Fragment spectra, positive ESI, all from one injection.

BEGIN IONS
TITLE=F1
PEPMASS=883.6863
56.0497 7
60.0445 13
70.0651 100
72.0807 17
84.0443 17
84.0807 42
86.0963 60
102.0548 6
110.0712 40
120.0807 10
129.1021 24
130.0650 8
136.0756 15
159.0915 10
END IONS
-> By mass alone: 86.0963 C5H12N+, 84.0807 C5H10N+, 70.0651 C4H8N+. No confident formula. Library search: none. Elutes at 289 s.

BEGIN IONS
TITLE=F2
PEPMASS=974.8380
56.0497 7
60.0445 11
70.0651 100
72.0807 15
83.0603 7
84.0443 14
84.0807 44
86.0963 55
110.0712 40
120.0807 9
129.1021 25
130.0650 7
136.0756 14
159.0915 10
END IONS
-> By mass alone: 86.0963 C5H12N+, 84.0807 C5H10N+, 70.0651 C4H8N+. No confident formula. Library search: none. Elutes at 289 s.

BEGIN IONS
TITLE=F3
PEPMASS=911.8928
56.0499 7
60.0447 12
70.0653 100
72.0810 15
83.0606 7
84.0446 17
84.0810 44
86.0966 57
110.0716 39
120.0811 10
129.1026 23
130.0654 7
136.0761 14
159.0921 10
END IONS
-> By mass alone: 86.0966 C5H12N+, 84.0810 C5H10N+, 70.0653 C4H8N+. No confident formula. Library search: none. Elutes at 289 s.

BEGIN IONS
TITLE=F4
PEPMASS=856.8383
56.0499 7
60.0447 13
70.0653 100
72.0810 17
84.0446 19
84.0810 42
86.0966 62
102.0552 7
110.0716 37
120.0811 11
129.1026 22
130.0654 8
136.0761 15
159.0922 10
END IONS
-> By mass alone: 86.0966 C5H12N+, 84.0810 C5H10N+, 70.0653 C4H8N+. No confident formula. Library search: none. Elutes at 289 s.

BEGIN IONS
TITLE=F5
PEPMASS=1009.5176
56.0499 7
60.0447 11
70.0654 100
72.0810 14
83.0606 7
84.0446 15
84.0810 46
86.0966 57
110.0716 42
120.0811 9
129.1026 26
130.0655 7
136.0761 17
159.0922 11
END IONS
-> By mass alone: 86.0966 C5H12N+, 84.0810 C5H10N+, 70.0654 C4H8N+. No confident formula. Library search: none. Elutes at 289 s.

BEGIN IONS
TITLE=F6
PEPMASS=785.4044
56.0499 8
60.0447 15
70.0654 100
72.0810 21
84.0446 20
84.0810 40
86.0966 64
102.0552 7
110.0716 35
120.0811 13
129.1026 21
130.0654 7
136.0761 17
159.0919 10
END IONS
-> Best ion formula, uncertain: C37H58N6NaO11+. Another ion of the same compound would help confirm this. Elutes at 289 s.

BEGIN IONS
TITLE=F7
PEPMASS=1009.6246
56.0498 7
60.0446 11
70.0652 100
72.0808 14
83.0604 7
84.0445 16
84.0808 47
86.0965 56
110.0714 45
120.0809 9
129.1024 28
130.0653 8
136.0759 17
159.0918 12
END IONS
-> By mass alone: 86.0965 C5H12N+, 84.0808 C5H10N+, 70.0652 C4H8N+. No confident formula. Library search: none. Elutes at 290 s.

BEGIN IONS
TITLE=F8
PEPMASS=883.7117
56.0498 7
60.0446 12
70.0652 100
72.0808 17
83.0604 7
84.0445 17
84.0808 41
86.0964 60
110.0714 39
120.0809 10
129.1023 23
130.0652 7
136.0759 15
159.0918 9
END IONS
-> By mass alone: 86.0964 C5H12N+, 84.0808 C5H10N+, 70.0652 C4H8N+. No confident formula. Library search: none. Elutes at 290 s.

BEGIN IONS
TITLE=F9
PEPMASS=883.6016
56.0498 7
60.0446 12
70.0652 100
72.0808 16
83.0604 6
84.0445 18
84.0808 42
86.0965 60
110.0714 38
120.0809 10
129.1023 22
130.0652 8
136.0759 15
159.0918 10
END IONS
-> By mass alone: 86.0965 C5H12N+, 84.0808 C5H10N+, 70.0652 C4H8N+. No confident formula. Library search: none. Elutes at 290 s.

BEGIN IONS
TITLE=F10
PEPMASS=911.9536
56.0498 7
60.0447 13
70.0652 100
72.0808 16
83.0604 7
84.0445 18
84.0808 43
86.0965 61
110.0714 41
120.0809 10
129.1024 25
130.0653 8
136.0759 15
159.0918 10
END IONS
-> By mass alone: 86.0965 C5H12N+, 84.0808 C5H10N+, 70.0652 C4H8N+. No confident formula. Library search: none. Elutes at 290 s.

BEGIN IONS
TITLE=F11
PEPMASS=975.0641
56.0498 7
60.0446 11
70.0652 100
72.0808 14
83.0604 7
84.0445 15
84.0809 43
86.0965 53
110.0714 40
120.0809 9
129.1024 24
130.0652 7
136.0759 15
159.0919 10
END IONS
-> By mass alone: 86.0965 C5H12N+, 84.0809 C5H10N+, 70.0652 C4H8N+. No confident formula. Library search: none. Elutes at 291 s.

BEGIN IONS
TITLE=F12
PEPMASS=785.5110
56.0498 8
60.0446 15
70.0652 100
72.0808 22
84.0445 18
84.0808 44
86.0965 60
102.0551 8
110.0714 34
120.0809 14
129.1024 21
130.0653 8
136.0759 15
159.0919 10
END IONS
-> By mass alone: 86.0965 C5H12N+, 84.0808 C5H10N+, 70.0652 C4H8N+. No confident formula. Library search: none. Elutes at 291 s.

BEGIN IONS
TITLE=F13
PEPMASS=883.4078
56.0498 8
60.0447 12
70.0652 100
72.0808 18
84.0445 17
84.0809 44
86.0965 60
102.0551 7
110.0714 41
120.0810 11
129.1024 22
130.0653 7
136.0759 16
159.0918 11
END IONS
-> By mass alone: 86.0965 C5H12N+, 84.0809 C5H10N+, 70.0652 C4H8N+. No confident formula. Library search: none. Elutes at 291 s.

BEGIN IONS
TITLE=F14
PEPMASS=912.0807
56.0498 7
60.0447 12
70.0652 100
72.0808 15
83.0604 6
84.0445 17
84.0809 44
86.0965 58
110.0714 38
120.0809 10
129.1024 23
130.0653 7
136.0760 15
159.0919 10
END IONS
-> By mass alone: 86.0965 C5H12N+, 84.0809 C5H10N+, 70.0652 C4H8N+. No confident formula. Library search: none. Elutes at 291 s.

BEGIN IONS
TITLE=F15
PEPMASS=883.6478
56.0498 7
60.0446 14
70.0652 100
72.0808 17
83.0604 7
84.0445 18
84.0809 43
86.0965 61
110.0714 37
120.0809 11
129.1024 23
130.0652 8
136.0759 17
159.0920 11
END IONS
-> By mass alone: 86.0965 C5H12N+, 84.0809 C5H10N+, 70.0652 C4H8N+. No confident formula. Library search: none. Elutes at 291 s.

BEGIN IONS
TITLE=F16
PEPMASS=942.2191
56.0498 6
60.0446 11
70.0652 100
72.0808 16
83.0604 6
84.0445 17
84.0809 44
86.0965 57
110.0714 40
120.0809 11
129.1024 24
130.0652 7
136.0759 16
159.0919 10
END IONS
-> By mass alone: 86.0965 C5H12N+, 84.0809 C5H10N+, 70.0652 C4H8N+. No confident formula. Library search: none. Elutes at 291 s.

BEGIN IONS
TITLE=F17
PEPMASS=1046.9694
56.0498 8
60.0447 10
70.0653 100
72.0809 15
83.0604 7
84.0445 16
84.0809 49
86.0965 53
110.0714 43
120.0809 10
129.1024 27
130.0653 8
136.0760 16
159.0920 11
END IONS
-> By mass alone: 86.0965 C5H12N+, 84.0809 C5H10N+, 70.0653 C4H8N+. No confident formula. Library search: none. Elutes at 291 s.

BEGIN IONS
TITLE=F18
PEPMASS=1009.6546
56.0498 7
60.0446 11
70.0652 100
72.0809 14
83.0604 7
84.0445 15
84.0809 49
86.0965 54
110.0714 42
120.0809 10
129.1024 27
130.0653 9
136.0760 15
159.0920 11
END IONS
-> By mass alone: 86.0965 C5H12N+, 84.0809 C5H10N+, 70.0652 C4H8N+. No confident formula. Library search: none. Elutes at 291 s.

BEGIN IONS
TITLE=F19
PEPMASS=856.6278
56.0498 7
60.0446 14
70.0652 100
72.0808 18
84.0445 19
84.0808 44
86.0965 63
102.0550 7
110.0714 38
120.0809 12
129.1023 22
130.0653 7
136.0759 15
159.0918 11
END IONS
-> By mass alone: 86.0965 C5H12N+, 84.0808 C5H10N+, 70.0652 C4H8N+. No confident formula. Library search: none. Elutes at 292 s.

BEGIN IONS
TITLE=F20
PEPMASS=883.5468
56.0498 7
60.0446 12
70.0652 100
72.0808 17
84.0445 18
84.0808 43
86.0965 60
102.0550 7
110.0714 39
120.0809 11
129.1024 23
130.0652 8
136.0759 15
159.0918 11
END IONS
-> By mass alone: 86.0965 C5H12N+, 84.0808 C5H10N+, 70.0652 C4H8N+. No confident formula. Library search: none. Elutes at 292 s.

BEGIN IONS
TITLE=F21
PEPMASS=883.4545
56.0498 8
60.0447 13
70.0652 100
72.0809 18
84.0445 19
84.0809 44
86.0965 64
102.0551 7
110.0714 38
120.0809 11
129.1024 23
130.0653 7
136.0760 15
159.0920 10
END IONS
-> By mass alone: 86.0965 C5H12N+, 84.0809 C5H10N+, 70.0652 C4H8N+. No confident formula. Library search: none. Elutes at 292 s.

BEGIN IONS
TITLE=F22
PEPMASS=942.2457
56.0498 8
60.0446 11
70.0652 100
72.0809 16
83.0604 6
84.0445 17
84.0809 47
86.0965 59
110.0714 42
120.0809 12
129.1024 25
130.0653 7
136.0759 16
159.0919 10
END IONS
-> By mass alone: 86.0965 C5H12N+, 84.0809 C5H10N+, 70.0652 C4H8N+. No confident formula. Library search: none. Elutes at 292 s.

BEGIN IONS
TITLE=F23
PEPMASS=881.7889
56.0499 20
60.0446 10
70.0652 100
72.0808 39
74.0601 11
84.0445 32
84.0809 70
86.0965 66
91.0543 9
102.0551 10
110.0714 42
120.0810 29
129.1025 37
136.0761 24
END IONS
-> By mass alone: 86.0965 C5H12N+, 84.0809 C5H10N+, 70.0652 C4H8N+. No confident formula. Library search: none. Elutes at 292 s.

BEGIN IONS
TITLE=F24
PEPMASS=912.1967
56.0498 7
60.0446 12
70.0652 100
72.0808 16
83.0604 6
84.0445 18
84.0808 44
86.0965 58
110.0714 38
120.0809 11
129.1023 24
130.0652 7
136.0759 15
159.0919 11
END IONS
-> By mass alone: 86.0965 C5H12N+, 84.0808 C5H10N+, 70.0652 C4H8N+. No confident formula. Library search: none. Elutes at 293 s.

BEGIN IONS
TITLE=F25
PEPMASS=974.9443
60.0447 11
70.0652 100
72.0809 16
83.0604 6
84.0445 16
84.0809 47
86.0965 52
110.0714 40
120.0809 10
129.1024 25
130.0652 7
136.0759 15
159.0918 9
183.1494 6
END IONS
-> By mass alone: 86.0965 C5H12N+, 84.0809 C5H10N+, 70.0652 C4H8N+. No confident formula. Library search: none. Elutes at 293 s.

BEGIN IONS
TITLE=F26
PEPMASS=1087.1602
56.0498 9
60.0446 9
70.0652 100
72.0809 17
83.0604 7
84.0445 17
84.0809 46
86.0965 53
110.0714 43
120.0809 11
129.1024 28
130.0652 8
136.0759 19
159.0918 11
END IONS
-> By mass alone: 86.0965 C5H12N+, 84.0809 C5H10N+, 70.0652 C4H8N+. No confident formula. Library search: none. Elutes at 293 s.

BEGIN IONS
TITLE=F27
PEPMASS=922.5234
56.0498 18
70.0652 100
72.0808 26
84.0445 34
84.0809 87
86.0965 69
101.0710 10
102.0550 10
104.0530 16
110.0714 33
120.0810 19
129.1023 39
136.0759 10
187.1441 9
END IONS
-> By mass alone: 86.0965 C5H12N+, 84.0809 C5H10N+, 70.0652 C4H8N+. No confident formula. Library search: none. Elutes at 293 s.

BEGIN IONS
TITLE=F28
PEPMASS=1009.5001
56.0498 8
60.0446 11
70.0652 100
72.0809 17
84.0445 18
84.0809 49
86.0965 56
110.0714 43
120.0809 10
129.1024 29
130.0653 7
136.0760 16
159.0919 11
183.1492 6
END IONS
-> By mass alone: 86.0965 C5H12N+, 84.0809 C5H10N+, 70.0652 C4H8N+. No confident formula. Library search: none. Elutes at 293 s.

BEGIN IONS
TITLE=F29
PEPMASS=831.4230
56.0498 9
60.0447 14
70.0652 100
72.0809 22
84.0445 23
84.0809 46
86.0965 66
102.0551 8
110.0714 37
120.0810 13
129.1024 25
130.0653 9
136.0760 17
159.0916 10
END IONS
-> By mass alone: 86.0965 C5H12N+, 84.0809 C5H10N+, 70.0652 C4H8N+. No confident formula. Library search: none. Elutes at 294 s.

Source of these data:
Organism: Mus musculus
Instrument: Q Exactive
Data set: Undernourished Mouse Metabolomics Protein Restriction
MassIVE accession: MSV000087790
